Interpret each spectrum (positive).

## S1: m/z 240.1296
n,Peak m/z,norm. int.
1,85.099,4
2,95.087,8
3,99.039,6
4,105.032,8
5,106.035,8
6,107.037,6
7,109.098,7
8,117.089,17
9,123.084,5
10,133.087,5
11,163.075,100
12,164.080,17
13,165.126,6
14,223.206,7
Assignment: Ion C13H19O4+, likely [M+H]+ of C13H18O4; structure open. Likely class: Benzene and substituted derivatives. What was isolated is the M+1 isotope of that ion. Elutes at 248 s.

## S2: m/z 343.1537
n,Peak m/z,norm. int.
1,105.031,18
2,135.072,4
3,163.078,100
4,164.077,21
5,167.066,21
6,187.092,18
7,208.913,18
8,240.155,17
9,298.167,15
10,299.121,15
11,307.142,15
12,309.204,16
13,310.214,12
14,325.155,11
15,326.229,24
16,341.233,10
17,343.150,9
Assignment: Best ion formula, uncertain: C20H23O5+. Much of the strong signal is not assigned to this ion. Elutes at 248 s.

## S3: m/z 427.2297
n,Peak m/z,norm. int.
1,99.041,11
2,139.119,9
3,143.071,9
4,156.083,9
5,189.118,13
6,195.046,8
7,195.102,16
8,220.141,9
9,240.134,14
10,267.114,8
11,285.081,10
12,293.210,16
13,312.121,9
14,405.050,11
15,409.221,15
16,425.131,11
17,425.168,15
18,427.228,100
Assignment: Ion formula C20H36NaO8+; adduct and structure open. This ion alone may not settle the call. Elutes at 249 s.

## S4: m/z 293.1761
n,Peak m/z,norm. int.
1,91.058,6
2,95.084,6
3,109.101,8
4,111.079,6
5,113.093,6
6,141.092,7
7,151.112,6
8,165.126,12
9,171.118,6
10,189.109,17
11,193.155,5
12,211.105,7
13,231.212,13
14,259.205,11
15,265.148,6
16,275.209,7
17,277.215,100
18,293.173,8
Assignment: By mass alone: 171.118 C13H15+, 151.112 C10H15O+, 141.092 C8H13O2+, 109.101 C8H13+. No confident formula. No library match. Elutes at 250 s.

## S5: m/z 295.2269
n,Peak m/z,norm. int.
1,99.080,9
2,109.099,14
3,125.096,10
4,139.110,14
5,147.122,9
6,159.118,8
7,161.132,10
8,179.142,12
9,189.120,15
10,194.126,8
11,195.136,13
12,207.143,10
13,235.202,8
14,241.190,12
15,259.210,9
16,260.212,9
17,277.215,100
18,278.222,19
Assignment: Losses from the precursor: H2O to 277.215. Candidate ion formulas, none certain: C18H31O3+, score 0.95. If right, neutral C18H30O3, [M+H]+. Under C18H31O3+: peaks explained: 277.215 C18H29O2+, 195.136 C12H19O2+, 179.142 C12H19O+, 161.132 C12H17+, 125.096 C8H13O+, 99.080 C6H11O+. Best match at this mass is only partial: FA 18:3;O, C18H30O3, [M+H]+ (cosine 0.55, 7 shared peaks). Elutes at 251 s.

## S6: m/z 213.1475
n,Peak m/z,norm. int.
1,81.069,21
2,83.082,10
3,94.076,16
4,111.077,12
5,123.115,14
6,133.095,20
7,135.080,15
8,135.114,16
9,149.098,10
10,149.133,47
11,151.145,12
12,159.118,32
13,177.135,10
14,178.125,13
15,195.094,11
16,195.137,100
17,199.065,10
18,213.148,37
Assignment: Ion formula C12H21O3+; adduct and structure open. Elutes at 251 s.

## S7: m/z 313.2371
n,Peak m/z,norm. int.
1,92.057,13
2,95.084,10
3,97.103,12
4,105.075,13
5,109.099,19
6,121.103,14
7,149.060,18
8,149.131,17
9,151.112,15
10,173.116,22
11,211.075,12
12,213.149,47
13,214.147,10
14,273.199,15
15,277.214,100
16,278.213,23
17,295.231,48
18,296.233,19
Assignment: Ion C18H33O4+, likely [M+H]+ of C18H32O4; structure open. Likely class: Lactones. Elutes at 251 s.
Assigned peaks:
- 149.060 = C9H9O2+ loss of C9H24O2
- 151.112 = C10H15O+ loss of C8H18O3
- 173.116 = C9H17O3+ loss of C9H16O
- 213.149 = C12H21O3+ loss of C6H12O
- 277.214 = C18H29O2+ loss of 2 H2O

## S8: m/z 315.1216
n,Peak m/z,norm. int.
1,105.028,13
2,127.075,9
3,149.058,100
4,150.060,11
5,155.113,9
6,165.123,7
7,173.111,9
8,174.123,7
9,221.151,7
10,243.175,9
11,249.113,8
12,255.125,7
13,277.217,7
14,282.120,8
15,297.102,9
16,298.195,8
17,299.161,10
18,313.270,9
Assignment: [M+H]+ of C18H18O5; best candidate, uncertain: Diethylene glycol dibenzoate, O=C(OCCOCCOC(=O)c1ccccc1)c1ccccc1. A better scan would help confirm this. Elutes at 252 s.
Assigned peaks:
- 127.075 = C7H11O2+ loss of C11H8O3
- 149.058 = C9H9O2+ loss of C9H10O3
- 249.113 = C14H17O4+ loss of C4H2O
Possible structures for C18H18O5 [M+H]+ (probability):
- Diethylene glycol dibenzoate, O=C(OCCOCCOC(=O)c1ccccc1)c1ccccc1 0.67
- none of these 0.33

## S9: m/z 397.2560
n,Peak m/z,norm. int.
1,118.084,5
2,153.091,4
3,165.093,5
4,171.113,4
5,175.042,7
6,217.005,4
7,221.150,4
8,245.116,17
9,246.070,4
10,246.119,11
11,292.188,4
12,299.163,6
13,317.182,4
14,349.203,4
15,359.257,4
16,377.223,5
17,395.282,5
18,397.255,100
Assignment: Best ion formula, uncertain: C20H38NaO6+. This ion alone may not settle the call. Elutes at 253 s.

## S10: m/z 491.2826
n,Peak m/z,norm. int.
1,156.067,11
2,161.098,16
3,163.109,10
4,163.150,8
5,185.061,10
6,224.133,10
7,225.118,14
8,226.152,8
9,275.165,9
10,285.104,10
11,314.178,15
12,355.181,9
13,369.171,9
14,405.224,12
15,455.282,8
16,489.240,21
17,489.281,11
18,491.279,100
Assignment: Best ion formula, uncertain: C22H44NaO10+. This ion alone may not settle the call. Elutes at 256 s.

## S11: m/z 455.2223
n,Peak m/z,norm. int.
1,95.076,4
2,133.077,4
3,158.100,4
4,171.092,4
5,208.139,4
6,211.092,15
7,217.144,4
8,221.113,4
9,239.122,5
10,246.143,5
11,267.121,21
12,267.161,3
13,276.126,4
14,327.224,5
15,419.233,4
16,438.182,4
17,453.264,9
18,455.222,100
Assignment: Best ion formula, uncertain: C21H36NaO9+. This ion alone may not settle the call. Elutes at 258 s.

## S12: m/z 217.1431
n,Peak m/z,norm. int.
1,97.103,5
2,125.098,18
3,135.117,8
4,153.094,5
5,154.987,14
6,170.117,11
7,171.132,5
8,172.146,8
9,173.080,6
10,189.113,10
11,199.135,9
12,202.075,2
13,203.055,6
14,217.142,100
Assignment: Ion C11H21O4+, likely [M+H]+ of C11H20O4; structure open. Elutes at 258 s.

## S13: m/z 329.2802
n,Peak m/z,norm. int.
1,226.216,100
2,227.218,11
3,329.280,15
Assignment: Ion C18H37N2O3+, likely [M+H]+ of C18H36N2O3; structure open. A better scan would help confirm this. Elutes at 259 s.
Assigned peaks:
- 226.216 = C14H28NO+ loss of C4H9NO2
- 329.280 = C18H37N2O3+ precursor

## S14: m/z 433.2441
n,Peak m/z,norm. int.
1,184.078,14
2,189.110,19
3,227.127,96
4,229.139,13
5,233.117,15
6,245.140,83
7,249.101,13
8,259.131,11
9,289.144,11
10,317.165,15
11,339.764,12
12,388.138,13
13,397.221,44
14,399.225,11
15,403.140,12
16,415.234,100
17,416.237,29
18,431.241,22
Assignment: Losses from the precursor: H2O to 415.234, 2 H2O to 397.221. No confident formula. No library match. Elutes at 261 s.

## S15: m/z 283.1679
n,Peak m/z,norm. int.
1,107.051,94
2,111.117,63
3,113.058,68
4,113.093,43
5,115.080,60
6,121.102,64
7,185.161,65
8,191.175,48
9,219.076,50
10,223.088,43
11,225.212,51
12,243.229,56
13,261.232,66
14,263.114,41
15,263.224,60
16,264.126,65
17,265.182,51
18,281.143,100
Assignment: By mass alone: 121.102 C9H13+, 111.117 C8H15+. No confident formula. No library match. Elutes at 262 s.

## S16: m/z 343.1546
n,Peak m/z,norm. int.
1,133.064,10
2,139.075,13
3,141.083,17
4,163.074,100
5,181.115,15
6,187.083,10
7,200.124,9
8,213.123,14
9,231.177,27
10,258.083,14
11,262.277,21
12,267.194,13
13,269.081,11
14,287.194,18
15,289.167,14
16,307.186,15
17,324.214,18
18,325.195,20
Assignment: Ion formula C20H23O5+; adduct and structure open. A better scan would help confirm this. Much of the strong signal is not assigned to this ion. Elutes at 268 s.

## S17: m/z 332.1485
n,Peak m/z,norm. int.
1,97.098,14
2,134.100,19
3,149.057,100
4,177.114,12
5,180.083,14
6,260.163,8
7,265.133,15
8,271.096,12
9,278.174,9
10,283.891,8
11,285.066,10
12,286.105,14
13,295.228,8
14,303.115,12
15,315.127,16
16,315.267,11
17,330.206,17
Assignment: Best ion formula, uncertain: C18H22NO5+. Much of the strong signal is not assigned to this ion. Elutes at 269 s.

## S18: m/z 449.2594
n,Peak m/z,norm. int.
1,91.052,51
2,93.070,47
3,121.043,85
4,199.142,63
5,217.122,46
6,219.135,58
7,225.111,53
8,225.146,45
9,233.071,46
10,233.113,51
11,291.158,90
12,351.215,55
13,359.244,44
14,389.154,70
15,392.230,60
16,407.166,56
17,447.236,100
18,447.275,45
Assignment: By mass alone: 93.070 C7H9+. No confident formula. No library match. Elutes at 272 s.

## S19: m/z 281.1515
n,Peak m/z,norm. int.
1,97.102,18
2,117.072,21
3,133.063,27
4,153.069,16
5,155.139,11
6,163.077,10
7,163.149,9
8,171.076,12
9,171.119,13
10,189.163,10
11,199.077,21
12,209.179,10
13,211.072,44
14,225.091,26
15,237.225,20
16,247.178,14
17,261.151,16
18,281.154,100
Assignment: Ion formula C19H21O2+; adduct and structure open. A better scan would help confirm this. Elutes at 273 s.

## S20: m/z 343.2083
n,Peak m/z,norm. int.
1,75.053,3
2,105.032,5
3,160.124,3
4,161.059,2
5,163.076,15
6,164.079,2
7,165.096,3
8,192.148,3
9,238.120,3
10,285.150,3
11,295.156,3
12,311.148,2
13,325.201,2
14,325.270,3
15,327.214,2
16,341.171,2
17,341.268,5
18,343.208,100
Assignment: Best ion formula, uncertain: C16H32NaO6+. This ion alone may not settle the call. Elutes at 274 s.

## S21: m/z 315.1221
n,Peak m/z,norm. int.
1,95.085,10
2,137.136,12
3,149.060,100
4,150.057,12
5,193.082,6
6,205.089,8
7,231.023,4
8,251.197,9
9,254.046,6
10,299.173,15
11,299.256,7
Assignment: Best ion formula, uncertain: C18H19O5+. Elutes at 277 s.
Assigned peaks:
- 95.085 = C7H11+
- 149.060 = C9H9O2+ loss of C9H10O3

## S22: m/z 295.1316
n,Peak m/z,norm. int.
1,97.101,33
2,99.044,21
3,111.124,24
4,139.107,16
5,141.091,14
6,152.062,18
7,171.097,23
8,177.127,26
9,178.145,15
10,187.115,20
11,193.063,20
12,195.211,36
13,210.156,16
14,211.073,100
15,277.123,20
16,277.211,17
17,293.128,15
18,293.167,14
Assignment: Best ion formula, uncertain: C19H19O3+. Elutes at 277 s.

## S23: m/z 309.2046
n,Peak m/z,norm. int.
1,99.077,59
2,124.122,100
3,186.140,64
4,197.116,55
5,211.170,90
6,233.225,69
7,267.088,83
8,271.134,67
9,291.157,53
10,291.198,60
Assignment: Best ion formula, uncertain: C18H29O4+. A better scan would help confirm this. Elutes at 277 s.

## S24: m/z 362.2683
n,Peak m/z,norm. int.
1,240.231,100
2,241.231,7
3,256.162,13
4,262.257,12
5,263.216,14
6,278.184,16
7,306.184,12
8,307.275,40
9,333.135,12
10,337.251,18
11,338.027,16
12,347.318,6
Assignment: Ion formula C22H36NO3+; adduct and structure open. Much of the strong signal is not assigned to this ion. Elutes at 280 s.

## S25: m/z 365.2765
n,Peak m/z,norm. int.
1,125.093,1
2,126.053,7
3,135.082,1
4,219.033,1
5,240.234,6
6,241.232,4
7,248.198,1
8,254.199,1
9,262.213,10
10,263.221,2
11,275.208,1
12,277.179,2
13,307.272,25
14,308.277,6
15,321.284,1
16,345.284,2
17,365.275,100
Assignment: [M+Na]+ of C19H38N2O3; probably Lauramidopropyl betaine, CCCCCCCCCCCC(=O)NCCC[N+](C)(C)CC(=O)[O-] or a near isomer. Likely class: Carboxylic acids and derivatives. Elutes at 281 s.
Assigned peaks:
- 125.093 = C6H14NaO+
- 126.053 = C4H9NNaO2+
- 248.198 = C14H27NNaO+ loss of C5H11NO2
- 262.213 = C15H29NNaO+ loss of C4H9NO2
- 275.208 = C15H28N2NaO+ loss of C4H10O2
- 277.179 = C15H26NaO3+ loss of C4H12N2
- 365.275 = C19H38N2NaO3+ precursor
Possible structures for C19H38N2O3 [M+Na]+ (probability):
- Lauramidopropyl betaine, CCCCCCCCCCCC(=O)NCCC[N+](C)(C)CC(=O)[O-] 0.89
- none of these 0.11

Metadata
Organism or sample type: Homo sapiens
Instrument: maXis
Study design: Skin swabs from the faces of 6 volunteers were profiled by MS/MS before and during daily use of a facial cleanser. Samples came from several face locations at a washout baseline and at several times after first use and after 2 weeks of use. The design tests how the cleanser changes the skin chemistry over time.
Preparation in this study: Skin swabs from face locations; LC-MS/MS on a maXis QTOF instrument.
Time: day 1, 0 hours after first use
Treatment: Colgate facial cleanser
Material: facial skin swab
Study: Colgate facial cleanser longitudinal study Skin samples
Keywords: Facial cleanser, skin, temporal
Repository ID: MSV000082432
